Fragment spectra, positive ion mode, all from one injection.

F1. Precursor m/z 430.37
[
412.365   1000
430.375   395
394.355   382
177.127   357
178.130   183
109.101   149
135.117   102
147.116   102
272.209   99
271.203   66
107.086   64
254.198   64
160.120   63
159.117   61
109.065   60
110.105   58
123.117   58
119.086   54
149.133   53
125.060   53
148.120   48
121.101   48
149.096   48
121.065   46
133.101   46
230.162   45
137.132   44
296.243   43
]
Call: Small ions: 159.117 C12H15+, 149.133 C11H17+, 147.116 C11H15+, 135.117 C10H15+, 125.060 C7H9O2+, 123.117 C9H15+, 119.086 C9H11+, 109.101 C8H13+, 109.065 C7H9O+, 107.086 C8H11+. RT = 7.7 min

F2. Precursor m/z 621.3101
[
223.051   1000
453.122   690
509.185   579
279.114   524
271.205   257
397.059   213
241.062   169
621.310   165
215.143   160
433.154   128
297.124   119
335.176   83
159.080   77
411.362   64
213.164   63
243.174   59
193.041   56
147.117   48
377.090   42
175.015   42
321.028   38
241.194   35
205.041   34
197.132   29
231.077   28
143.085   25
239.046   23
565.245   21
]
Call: Unassigned. RT = 7.7 min

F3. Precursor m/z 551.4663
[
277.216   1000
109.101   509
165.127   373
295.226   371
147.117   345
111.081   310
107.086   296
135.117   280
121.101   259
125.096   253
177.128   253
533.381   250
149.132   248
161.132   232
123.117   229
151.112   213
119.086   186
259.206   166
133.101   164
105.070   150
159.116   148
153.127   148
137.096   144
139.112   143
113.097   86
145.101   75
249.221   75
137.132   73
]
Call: Small ions: 161.132 C12H17+, 159.116 C12H15+, 153.127 C10H17O+, 149.132 C11H17+, 147.117 C11H15+, 145.101 C11H13+, 139.112 C9H15O+, 137.132 C10H17+, 137.096 C9H13O+, 135.117 C10H15+, 133.101 C10H13+, 125.096 C8H13O+, 123.117 C9H15+, 121.101 C9H13+, 119.086 C9H11+, 113.097 C7H13O+, 111.081 C7H11O+, 109.101 C8H13+, 107.086 C8H11+, 105.070 C8H9+. RT = 7.7 min

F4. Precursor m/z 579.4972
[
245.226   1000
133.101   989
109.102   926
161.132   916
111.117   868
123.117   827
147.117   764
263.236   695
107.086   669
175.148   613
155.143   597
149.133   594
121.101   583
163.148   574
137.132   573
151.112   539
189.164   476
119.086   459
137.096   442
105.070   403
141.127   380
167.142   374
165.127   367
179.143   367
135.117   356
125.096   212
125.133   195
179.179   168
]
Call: Small ions: 163.148 C12H19+, 161.132 C12H17+, 155.143 C10H19O+, 149.133 C11H17+, 147.117 C11H15+, 141.127 C9H17O+, 137.132 C10H17+, 137.096 C9H13O+, 135.117 C10H15+, 133.101 C10H13+, 125.133 C9H17+, 123.117 C9H15+, 121.101 C9H13+, 119.086 C9H11+, 111.117 C8H15+, 109.102 C8H13+, 107.086 C8H11+, 105.070 C8H9+. RT = 7.7 min

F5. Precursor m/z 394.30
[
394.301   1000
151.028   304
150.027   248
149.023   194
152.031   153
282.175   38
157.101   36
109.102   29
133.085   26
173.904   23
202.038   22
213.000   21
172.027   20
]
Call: Small ions: 157.101 C12H13+, 109.102 C8H13+. RT = 7.7 min

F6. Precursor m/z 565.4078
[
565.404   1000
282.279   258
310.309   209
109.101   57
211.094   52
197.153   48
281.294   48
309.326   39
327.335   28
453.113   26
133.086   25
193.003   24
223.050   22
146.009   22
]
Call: Small ions: 133.086 C6H13O3+, 109.101 C8H13+. RT = 7.7 min

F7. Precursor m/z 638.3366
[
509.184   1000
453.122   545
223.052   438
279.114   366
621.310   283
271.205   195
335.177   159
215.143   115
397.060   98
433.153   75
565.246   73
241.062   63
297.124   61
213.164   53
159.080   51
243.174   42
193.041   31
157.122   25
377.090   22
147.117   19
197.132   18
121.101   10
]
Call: Unknown. RT = 7.7 min

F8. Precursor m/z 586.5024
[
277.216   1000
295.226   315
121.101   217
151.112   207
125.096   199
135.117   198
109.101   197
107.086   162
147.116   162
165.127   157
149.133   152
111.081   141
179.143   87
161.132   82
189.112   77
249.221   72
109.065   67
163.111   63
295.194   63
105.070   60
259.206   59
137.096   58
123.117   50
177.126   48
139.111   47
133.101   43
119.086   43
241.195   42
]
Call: Small ions: 161.132 C12H17+, 149.133 C11H17+, 147.116 C11H15+, 135.117 C10H15+, 123.117 C9H15+, 121.101 C9H13+, 111.081 C7H11O+, 109.101 C8H13+, 109.065 C7H9O+, 107.086 C8H11+, 105.070 C8H9+. RT = 7.7 min

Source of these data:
Listed for the study as a whole: Homo sapiens, Felis catus
Acquired on: qExactive
Preparation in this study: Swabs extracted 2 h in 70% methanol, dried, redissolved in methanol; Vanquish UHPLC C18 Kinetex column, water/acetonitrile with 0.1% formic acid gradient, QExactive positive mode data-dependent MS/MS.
Sample metadata: extract: 70% methanol swab extract; method: C18 reversed phase, positive mode, QExactive, data-dependent MS/MS
Dataset: Fermentation Festival Samples GNPS
Tags: Fermentation
